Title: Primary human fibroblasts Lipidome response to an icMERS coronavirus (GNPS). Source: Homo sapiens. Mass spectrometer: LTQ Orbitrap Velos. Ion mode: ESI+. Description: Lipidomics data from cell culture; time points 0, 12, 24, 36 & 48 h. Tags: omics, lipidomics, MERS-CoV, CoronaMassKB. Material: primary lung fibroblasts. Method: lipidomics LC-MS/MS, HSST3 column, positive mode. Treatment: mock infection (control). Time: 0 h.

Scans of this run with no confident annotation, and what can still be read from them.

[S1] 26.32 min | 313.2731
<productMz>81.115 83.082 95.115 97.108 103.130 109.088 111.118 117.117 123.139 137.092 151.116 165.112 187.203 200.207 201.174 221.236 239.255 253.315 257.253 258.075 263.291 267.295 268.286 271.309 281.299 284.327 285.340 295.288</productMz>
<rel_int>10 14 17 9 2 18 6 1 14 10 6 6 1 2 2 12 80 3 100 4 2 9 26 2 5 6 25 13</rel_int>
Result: Ion formula C19H37O3+; adduct and structure open. A better scan would help confirm this. Much of the strong signal is not assigned to this ion.

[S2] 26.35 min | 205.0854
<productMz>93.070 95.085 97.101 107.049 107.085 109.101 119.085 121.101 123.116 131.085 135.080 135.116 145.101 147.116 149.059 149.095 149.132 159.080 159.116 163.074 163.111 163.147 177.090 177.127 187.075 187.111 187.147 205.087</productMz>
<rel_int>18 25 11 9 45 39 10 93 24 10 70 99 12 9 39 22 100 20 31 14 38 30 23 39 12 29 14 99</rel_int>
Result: Ion formula C12H13O3+; adduct and structure open.

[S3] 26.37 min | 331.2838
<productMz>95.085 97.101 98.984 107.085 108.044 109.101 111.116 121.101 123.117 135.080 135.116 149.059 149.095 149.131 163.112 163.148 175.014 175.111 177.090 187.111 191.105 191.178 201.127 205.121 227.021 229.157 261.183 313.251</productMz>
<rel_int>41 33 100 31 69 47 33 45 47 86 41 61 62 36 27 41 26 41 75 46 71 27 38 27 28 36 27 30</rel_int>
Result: Tentative composition C19H39O4+. A better scan would help confirm this.

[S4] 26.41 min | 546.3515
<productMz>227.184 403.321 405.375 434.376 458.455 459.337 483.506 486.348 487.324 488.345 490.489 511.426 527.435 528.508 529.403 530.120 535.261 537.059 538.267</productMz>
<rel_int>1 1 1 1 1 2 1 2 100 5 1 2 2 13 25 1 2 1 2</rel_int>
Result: Ion formula C26H54NNaO7P+; adduct and structure open. A better scan would help confirm this. Much of the strong signal is not assigned to this ion.

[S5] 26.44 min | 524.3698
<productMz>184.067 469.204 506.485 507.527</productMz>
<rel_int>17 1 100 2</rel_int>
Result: Ion formula C26H55NO7P+; adduct and structure open. Much of the strong signal is not assigned to this ion.

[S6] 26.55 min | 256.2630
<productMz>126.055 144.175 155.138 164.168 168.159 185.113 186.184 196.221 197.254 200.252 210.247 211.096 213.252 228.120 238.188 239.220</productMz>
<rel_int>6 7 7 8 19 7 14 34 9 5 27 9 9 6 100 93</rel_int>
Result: Tentative composition C16H34NO+.

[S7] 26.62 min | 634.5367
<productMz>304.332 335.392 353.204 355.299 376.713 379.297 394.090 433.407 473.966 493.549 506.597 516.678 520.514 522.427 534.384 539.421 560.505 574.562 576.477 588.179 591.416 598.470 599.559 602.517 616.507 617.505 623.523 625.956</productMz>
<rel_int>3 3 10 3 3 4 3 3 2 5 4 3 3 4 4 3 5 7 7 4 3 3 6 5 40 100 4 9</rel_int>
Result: Tentative composition C39H72NO5+.

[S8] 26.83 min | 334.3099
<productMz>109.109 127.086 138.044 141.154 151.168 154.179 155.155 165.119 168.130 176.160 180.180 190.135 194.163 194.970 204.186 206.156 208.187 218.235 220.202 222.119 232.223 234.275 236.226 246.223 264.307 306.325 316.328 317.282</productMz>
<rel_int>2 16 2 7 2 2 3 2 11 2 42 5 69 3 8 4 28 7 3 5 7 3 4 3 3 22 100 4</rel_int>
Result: Ion formula C22H40NO+; adduct and structure open. A better scan would help confirm this. Much of the strong signal is not assigned to this ion.

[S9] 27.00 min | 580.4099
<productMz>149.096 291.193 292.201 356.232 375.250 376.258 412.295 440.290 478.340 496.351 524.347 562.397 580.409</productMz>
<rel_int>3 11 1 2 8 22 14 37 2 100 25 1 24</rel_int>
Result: Tentative composition C35H54N3O4+.
Peaks: 580.409 = C35H54N3O4+ (precursor); 524.347 = C31H46N3O4+; 496.351 = C30H46N3O3+; 440.290 = C26H38N3O3+; 412.295 = C25H38N3O2+; 376.258 = C21H34N3O3+; 375.250 = C23H35O4+

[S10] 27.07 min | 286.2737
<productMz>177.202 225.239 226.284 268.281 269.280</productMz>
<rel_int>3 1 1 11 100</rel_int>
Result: Ion formula C17H36NO2+; adduct and structure open. Much of the strong signal is not assigned to this ion.

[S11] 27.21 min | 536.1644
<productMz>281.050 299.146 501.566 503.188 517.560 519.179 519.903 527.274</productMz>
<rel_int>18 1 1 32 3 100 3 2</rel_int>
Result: Likely siloxane background ion. A better scan would help confirm this.

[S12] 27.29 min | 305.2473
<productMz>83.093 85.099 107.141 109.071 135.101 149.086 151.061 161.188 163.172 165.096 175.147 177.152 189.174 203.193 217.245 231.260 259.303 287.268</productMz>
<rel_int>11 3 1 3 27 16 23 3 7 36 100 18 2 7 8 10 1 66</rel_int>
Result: Tentative composition C20H33O2+. Much of the strong signal is not assigned to this ion.

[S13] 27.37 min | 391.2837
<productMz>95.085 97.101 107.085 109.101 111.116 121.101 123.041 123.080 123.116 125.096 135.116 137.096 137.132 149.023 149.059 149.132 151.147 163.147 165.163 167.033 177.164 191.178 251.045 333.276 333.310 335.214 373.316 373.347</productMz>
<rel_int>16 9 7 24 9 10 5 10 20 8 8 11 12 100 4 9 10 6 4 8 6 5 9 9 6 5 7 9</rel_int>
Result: Tentative composition C24H39O4+. Likely class: Benzene and substituted derivatives.
Peaks: 333.276 = C22H37O2+; 191.178 = C14H23+; 177.164 = C13H21+; 167.033 = C8H7O4+; 165.163 = C12H21+; 163.147 = C12H19+; 151.147 = C11H19+; 149.132 = C11H17+; 149.059 = C9H9O2+; 149.023 = C8H5O3+; 137.132 = C10H17+; 137.096 = C9H13O+; 135.116 = C10H15+; 125.096 = C8H13O+; 123.116 = C9H15+; 123.080 = C8H11O+; 121.101 = C9H13+; 111.116 = C8H15+; 109.101 = C8H13+; 107.085 = C8H11+; 97.101 = C7H13+; 95.085 = C7H11+

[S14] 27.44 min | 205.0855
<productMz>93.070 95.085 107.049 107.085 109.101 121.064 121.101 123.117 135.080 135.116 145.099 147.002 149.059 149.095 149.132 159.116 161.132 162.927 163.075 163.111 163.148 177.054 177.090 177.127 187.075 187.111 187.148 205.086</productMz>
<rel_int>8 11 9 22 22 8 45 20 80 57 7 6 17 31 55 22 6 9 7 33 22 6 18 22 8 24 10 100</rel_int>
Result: Ion formula C12H13O3+; adduct and structure open.

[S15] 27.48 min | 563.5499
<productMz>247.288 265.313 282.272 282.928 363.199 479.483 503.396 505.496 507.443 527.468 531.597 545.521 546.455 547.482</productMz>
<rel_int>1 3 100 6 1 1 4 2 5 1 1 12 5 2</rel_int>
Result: Tentative composition C36H71N2O2+. Much of the strong signal is not assigned to this ion.

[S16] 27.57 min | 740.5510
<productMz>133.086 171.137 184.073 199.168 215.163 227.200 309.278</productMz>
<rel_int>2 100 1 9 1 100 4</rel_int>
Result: Tentatively CCCCCCCCCCCC(=O)OCCOCCOCCOCCOCCOCCOCCOCCOCCOC(=O)CCCCCCC or a related isomer (C38H74O12, [M+NH4]+). Likely class: Glycerolipids.
Possible structures for C38H74O12 [M+NH4]+ (probability): CCCCCCCCCCCC(=O)OCCOCCOCCOCCOCCOCCOCCOCCOCCOC(=O)CCCCCCC, p=0.50; CCCCCCCCCCCC(=O)OCCOCCOCCOCCOCCOCCOCCOCCOCCOC(=O)C(CC)CCCC, p=0.06; none of these, p=0.44
Peaks: 309.278 = C20H37O2+; 227.200 = C14H27O2+; 199.168 = C12H23O2+; 171.137 = C10H19O2+

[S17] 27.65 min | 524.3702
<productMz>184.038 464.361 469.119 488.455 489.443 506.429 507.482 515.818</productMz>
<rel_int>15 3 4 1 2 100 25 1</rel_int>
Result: Ion formula C26H55NO7P+; adduct and structure open. Much of the strong signal is not assigned to this ion.

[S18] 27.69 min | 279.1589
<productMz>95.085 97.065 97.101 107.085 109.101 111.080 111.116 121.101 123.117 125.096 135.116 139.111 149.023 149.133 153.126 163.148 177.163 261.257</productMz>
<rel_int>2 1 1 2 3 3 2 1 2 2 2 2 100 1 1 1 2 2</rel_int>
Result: Tentatively Dibutyl phthalate, CCCCOC(=O)c1ccccc1C(=O)OCCCC or a related isomer (C16H22O4, [M+H]+). Likely class: Benzene and substituted derivatives.
Possible structures for C16H22O4 [M+H]+ (probability): Dibutyl phthalate, CCCCOC(=O)c1ccccc1C(=O)OCCCC, p=0.51; Diisobutyl phthalate, CC(C)COC(=O)c1ccccc1C(=O)OCC(C)C, p=0.07; MEHP, CCCCC(CC)COC(=O)c1ccccc1C(=O)O, p=0.05; none of these, p=0.37
Peaks: 149.023 = C8H5O3+

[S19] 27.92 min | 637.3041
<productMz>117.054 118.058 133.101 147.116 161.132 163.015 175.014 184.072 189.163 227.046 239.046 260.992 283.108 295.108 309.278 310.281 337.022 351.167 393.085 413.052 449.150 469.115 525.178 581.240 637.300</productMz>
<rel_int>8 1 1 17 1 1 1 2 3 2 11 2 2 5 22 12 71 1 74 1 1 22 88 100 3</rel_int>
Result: Tentative composition C33H51O8P2+.
Possible structures for C33H50O8P2 [M+H]+ (probability): CC(C)(C)c1ccc(OP2(=O)OCC3(CO2)COP(=O)(Oc2ccc(C(C)(C)C)cc2C(C)(C)C)OC3)c(C(C)(C)C)c1, p=0.28; none of these, p=0.72
Peaks: 637.300 = C33H51O8P2+ (precursor); 581.240 = C29H43O8P2+; 525.178 = C25H35O8P2+; 469.115 = C21H27O8P2+; 393.085 = C15H23O8P2+; 337.022 = C11H15O8P2+; 309.278 = C20H37O2+; 239.046 = C11H12O4P+; 147.116 = C11H15+; 117.054 = C5H9O3+
